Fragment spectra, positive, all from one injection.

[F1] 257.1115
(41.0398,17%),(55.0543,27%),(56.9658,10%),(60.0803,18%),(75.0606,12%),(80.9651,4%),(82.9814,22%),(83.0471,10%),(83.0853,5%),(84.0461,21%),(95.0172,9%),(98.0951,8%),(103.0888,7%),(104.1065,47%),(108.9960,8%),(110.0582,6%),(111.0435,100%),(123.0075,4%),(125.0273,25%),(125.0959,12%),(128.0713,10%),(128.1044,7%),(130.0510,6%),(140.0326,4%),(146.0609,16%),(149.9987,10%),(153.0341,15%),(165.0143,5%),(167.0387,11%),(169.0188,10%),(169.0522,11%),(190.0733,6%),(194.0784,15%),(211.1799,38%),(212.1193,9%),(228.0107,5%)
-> Low-mass fragments fit 128.0713 C6H10NO2+, 104.1065 C5H14NO+, 98.0951 C6H12N+, 83.0853 C6H11+, 60.0803 C3H10N+, 55.0543 C4H7+. Formula: undetermined. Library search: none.

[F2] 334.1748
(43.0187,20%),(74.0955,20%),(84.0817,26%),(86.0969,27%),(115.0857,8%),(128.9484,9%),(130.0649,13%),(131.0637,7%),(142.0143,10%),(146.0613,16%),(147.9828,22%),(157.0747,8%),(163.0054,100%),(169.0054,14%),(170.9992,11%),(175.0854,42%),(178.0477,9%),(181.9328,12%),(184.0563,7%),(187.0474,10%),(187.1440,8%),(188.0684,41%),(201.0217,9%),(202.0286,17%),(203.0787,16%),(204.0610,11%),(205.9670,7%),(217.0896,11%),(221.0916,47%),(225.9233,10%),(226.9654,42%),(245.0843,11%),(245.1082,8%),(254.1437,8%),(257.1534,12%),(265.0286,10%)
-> Low-mass fragments fit 142.0143 C5H4NO4+, 130.0649 C9H8N+, 115.0857 C5H11N2O+, 86.0969 C5H12N+, 84.0817 C5H10N+, 74.0955 C4H12N+, 43.0187 C2H3O+. Formula: undetermined. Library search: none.

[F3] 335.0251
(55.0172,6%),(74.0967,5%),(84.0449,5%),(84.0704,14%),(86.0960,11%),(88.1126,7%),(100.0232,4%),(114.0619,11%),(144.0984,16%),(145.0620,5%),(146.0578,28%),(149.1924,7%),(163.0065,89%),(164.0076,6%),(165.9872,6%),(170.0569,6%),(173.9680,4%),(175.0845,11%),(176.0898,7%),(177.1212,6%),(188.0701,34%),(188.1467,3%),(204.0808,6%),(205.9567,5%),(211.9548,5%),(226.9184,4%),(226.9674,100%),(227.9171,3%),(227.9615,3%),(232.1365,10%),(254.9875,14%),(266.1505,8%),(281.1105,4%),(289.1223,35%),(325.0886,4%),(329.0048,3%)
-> Low-mass fragments fit 88.1126 C5H14N+, 86.0960 C5H12N+, 84.0449 C4H6NO+, 74.0967 C4H12N+, 55.0172 C3H3O+. Formula: undetermined. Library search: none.

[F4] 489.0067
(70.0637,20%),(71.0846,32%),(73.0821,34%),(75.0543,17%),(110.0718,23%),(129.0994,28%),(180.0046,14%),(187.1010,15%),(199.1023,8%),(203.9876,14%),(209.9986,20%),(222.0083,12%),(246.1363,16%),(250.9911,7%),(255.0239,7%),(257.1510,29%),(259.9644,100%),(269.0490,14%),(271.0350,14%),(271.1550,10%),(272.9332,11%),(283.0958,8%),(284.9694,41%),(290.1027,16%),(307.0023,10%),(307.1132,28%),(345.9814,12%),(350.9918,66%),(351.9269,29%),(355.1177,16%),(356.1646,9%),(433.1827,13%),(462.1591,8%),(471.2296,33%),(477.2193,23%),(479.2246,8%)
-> Low-mass fragments fit 75.0543 C2H7N2O+, 71.0846 C5H11+. Formula: undetermined. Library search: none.

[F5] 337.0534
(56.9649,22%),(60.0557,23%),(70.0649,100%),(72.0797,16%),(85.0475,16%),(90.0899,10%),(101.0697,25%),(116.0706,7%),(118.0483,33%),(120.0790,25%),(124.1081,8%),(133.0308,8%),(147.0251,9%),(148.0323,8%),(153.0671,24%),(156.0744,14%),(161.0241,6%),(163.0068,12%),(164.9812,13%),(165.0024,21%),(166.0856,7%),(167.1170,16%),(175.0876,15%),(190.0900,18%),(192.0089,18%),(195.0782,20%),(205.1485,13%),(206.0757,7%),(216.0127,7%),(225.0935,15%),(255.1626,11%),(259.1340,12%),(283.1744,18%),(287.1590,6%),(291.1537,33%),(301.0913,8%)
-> Low-mass fragments fit 116.0706 C5H10NO2+, 101.0697 C4H9N2O+, 72.0797 C4H10N+, 70.0649 C4H8N+. Formula: undetermined. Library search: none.

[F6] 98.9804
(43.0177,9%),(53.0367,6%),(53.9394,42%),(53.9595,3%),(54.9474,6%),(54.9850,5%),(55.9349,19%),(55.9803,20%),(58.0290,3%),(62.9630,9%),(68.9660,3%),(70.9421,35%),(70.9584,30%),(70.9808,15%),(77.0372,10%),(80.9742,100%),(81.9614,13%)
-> Likely inorganic or metal-containing ion. This scan alone may not settle the call. (p = 0.78).

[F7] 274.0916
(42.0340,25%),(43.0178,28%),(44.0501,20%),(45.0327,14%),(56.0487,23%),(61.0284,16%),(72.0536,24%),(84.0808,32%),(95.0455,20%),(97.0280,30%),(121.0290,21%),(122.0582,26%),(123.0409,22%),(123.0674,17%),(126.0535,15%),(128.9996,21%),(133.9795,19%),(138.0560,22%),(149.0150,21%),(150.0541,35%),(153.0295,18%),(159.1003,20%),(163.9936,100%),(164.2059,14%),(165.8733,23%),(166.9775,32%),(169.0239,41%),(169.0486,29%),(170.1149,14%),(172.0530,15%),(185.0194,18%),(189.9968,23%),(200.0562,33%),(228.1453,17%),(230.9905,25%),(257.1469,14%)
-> Tentative composition C11H16NO7+.

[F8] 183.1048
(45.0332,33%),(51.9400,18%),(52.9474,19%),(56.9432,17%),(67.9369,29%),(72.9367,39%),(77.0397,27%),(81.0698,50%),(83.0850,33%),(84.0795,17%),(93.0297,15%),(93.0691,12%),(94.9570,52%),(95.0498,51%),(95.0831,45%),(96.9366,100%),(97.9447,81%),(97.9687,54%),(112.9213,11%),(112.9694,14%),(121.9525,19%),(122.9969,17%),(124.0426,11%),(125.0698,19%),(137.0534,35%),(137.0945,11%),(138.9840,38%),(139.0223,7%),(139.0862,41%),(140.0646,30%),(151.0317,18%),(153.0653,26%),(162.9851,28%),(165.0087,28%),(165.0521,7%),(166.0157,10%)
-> Formula: undetermined. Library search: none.

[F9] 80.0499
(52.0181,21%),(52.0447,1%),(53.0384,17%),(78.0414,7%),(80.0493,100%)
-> [M+H]+ of C5H5N, probably Pyridine, c1ccncc1. (p = 0.73).
Peak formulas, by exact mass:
80.0493 = C5H6N+ (precursor)
53.0384 = C4H5+ loss of HCN
52.0181 = C3H2N+ loss of C2H4
Candidates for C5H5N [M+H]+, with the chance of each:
73% Pyridine, c1ccncc1
27% not listed

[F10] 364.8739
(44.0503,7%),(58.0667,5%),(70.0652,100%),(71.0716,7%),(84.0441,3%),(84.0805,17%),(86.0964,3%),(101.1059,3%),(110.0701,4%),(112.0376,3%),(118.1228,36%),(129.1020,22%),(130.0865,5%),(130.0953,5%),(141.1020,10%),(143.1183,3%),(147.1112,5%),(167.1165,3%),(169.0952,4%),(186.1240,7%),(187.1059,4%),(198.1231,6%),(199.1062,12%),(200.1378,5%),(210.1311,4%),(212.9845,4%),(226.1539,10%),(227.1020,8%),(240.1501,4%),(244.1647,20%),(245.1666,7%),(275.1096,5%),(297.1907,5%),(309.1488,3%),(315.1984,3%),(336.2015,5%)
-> Low-mass fragments fit 118.1228 C6H16NO+, 84.0805 C5H10N+, 70.0652 C4H8N+, 44.0503 C2H6N+. Formula: undetermined. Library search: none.

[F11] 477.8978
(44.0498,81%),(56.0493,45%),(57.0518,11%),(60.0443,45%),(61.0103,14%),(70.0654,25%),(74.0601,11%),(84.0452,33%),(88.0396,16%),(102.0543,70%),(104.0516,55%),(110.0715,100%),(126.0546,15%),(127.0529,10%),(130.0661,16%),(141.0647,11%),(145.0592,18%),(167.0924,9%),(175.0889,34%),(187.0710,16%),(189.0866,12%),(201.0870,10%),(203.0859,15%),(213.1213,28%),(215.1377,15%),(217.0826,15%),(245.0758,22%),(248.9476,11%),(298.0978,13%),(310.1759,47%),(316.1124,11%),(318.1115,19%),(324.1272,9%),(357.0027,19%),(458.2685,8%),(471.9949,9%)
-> Low-mass fragments fit 130.0661 C9H8N+, 102.0543 C4H8NO2+, 88.0396 C3H6NO2+, 84.0452 C4H6NO+, 74.0601 C3H8NO+, 70.0654 C4H8N+, 60.0443 C2H6NO+, 56.0493 C3H6N+, 44.0498 C2H6N+. Formula: undetermined. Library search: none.

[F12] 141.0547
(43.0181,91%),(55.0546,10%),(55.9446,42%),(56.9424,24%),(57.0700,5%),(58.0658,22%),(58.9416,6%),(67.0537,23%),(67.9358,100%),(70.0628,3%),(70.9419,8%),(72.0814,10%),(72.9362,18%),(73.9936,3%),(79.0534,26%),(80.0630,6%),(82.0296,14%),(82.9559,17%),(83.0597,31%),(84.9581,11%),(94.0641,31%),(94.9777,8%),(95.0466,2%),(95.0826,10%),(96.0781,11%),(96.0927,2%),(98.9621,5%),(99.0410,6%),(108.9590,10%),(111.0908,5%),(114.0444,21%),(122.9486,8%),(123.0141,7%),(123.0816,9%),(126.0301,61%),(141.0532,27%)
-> Ion C7H9O3+, likely [M+H]+ of C7H8O3; structure open. Some main peaks are unassigned, so the spectrum may be mixed.

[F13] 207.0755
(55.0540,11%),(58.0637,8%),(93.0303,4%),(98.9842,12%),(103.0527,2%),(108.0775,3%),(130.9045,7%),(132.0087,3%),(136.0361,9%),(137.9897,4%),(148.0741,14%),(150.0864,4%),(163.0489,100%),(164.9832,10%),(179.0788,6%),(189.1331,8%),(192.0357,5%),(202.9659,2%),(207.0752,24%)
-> Low-mass fragments fit 55.0540 C4H7+. Formula candidates: C10H11N2O3+, score 0.35. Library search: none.

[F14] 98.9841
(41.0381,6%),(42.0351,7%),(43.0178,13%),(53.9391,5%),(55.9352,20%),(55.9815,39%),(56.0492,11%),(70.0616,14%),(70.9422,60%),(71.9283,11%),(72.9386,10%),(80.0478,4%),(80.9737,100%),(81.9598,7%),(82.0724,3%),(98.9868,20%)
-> Likely inorganic or metal-containing ion. (p = 0.80).

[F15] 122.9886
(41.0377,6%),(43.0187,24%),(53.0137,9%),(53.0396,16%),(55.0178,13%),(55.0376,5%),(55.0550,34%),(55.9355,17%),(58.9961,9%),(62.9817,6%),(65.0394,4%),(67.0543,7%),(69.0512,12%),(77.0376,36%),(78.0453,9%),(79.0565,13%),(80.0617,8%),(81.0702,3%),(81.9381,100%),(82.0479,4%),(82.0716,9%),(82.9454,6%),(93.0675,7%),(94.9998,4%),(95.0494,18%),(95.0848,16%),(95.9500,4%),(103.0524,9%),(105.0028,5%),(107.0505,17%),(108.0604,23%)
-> Formula: undetermined. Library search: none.

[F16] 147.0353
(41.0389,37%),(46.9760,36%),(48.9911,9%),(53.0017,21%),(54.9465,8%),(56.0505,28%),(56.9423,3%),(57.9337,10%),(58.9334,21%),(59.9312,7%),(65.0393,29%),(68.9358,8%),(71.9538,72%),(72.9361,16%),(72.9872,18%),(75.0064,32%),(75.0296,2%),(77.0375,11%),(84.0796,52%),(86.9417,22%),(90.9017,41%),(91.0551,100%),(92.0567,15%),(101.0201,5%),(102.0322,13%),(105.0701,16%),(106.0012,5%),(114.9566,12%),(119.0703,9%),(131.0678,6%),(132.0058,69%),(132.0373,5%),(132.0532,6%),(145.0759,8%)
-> Low-mass fragments fit 56.0505 C3H6N+. Formula: undetermined. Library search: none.

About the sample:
Source: Homo sapiens
Instrument: 6545 Q-TOF LC/MS
Study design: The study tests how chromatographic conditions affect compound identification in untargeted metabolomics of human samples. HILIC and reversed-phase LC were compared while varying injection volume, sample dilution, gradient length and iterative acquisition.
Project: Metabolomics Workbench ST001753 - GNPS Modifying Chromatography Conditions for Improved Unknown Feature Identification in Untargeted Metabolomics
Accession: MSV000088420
